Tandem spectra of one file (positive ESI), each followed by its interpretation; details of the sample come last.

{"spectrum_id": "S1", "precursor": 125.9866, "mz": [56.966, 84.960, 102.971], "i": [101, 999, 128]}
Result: Likely calcium adduct ion: CaC3H4NO2+. (p = 0.65). Retention time: 242 s.

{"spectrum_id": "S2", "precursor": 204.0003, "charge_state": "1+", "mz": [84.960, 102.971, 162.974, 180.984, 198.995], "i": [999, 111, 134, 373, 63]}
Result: Reads as inorganic or metal-containing ion. (p = 0.80). Retention time: 242 s.

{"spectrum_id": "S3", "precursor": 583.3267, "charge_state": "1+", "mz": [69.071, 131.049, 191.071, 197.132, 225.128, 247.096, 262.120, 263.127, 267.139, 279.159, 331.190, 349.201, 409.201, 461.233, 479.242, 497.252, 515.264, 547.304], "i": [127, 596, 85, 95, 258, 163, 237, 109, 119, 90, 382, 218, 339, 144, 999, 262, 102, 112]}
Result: Precursor loses 2 H2O to 547.304, C5H8 to 515.264. Candidate ion formulas, none certain: C32H48NaO8+ (score 0.09, explains 100%). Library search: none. Retention time: 245 s.

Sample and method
MS platform: LTQ Orbitrap
Preparation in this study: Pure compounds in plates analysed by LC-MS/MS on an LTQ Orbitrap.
Method: LTQ Orbitrap, LC-MS/MS
Run type: standard
Material: pure plant-derived natural compounds
Data set: MSMS-Chooser-[PF076-STDS-01]
Accession: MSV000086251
